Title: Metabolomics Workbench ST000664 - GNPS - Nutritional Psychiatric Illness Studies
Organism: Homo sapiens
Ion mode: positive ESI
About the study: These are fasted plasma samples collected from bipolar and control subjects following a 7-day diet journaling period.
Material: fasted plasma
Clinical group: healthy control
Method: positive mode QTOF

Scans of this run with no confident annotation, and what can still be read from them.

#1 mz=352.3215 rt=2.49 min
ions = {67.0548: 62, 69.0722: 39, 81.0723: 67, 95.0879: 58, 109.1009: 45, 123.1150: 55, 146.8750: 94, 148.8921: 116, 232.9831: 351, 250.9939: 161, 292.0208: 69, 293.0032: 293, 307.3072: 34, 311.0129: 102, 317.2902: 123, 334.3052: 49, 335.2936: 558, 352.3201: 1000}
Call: Tentative composition C22H42NO2+. This scan alone may not settle the call.

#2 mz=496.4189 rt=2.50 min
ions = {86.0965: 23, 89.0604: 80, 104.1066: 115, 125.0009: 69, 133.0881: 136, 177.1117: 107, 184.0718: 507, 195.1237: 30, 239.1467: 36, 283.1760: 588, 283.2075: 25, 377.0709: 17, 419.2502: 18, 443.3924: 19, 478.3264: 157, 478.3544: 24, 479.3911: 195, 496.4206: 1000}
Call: Small ions: 104.1066 C5H14NO+, 89.0604 C4H9O2+. Often a marker: 104.1066 (choline); isomers are possible.

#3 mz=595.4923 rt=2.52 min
ions = {185.1186: 57, 279.2306: (104, "C18H31O2+"), 289.0730: 59, 297.2442: (46, "C18H33O3+"), 316.1985: 54, 375.3608: (43, "C26H47O+"), 391.3531: 126, 401.1933: 1000, 405.3783: 99, 435.3472: (168, "C27H47O4+ loss of C9H20O2"), 461.3610: 42, 523.4497: (58, "C36H59O2+ loss of H8O4"), 524.4452: 55, 542.4756: 65, 559.4726: (376, "C36H63O4+ loss of 2 H2O"), 560.4803: (317, "C36H64O4+•"), 577.4811: (827, "C36H65O5+ loss of H2O"), 595.4909: (532, "C36H67O6+ precursor")}
Call: Ion C36H67O6+, likely [M+H]+ of C36H66O6; structure open.

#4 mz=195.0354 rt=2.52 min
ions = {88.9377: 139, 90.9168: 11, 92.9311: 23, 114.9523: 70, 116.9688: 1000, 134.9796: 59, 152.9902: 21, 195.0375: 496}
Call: Reads as inorganic or metal-containing ion.

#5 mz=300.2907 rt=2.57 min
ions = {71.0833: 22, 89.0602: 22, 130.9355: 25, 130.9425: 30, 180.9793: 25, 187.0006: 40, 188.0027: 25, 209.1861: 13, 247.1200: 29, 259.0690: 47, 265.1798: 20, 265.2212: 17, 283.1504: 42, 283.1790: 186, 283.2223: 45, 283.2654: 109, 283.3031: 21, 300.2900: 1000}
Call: Ion formula C18H38NO2+; adduct and structure open. This scan alone may not settle the call.

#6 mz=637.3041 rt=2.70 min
ions = {337.0235: (58, "C11H15O8P2+"), 393.0853: (69, "C15H23O8P2+"), 469.1161: (38, "C21H27O8P2+ loss of C12H24"), 525.1795: (195, "C25H35O8P2+ loss of C8H16"), 581.2416: (620, "C29H43O8P2+ loss of C4H8"), 635.2668: 7, 637.3044: (1000, "C33H51O8P2+ precursor")}
Call: Tentative composition C33H51O8P2+. This ion alone may not settle the call.

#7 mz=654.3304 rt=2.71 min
ions = {337.0236: 38, 393.0864: (46, "C15H23O8P2+"), 469.1168: 28, 525.1793: (138, "C25H35O8P2+ loss of C8H19N"), 581.2406: (402, "C29H43O8P2+ loss of C4H11N"), 635.2617: 11, 637.3022: (1000, "C33H51O8P2+ loss of NH3"), 654.3294: (141, "C33H54NO8P2+ precursor")}
Call: Tentatively CC(C)(C)c1ccc(OP2(=O)OCC3(CO2)COP(=O)(Oc2ccc(C(C)(C)C)cc2C(C)(C)C)OC3)c(C(C)(C)C)c1 (C33H50O8P2, [M+NH4]+).
Candidates for C33H50O8P2 [M+NH4]+, with the chance of each: CC(C)(C)c1ccc(OP2(=O)OCC3(CO2)COP(=O)(Oc2ccc(C(C)(C)C)cc2C(C)(C)C)OC3)c(C(C)(C)C)c1 0.63; other 0.37

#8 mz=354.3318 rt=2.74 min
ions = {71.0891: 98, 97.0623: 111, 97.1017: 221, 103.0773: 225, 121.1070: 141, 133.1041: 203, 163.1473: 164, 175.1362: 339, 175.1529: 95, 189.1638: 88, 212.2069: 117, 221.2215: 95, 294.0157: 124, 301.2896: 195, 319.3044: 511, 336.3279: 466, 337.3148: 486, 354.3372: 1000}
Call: Small ions: 97.1017 C7H13+.
